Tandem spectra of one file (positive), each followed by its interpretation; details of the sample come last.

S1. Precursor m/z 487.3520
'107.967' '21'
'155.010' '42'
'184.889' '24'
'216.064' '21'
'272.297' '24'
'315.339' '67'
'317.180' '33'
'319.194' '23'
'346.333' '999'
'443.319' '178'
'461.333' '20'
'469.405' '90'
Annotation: Losses from the precursor: C2H8NO4P to 346.333. Formula candidates: C29H47N2O4+ (score 0.16, explains 33%). RT 8.1 min.

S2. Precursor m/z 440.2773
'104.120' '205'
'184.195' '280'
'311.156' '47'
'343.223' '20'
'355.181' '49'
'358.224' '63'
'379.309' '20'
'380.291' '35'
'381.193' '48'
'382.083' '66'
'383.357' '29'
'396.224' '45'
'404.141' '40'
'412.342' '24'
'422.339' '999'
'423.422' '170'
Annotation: Ion formula C20H43NO7P+; adduct and structure open. This scan alone may not settle the call. Much of the strong signal is not assigned to this ion. RT 4.9 min.

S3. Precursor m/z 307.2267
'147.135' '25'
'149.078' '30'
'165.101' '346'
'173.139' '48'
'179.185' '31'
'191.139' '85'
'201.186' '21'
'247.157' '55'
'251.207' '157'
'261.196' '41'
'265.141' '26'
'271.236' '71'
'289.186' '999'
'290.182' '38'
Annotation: Ion formula C19H31O3+; adduct and structure open. This scan alone may not settle the call. Much of the strong signal is not assigned to this ion. RT 3.6 min.

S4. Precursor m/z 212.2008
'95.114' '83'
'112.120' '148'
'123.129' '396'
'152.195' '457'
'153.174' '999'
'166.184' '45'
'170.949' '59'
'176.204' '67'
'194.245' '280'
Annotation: Best ion formula, uncertain: C13H26NO+. Much of the strong signal is not assigned to this ion. RT 9.0 min.

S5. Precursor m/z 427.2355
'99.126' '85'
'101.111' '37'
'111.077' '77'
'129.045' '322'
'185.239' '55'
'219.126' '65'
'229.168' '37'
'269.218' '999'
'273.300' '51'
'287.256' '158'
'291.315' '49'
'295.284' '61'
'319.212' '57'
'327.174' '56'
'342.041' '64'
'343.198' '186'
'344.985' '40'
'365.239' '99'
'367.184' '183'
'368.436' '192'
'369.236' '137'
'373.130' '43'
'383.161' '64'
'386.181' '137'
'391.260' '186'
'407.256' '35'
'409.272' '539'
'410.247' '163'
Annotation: Losses from the precursor: HCl to 391.260. By mass alone: 129.045 C8H5N2+. RT 5.8 min.

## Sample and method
Organism or sample type: Homo sapiens
MS platform: LTQ Velos ETD
Sample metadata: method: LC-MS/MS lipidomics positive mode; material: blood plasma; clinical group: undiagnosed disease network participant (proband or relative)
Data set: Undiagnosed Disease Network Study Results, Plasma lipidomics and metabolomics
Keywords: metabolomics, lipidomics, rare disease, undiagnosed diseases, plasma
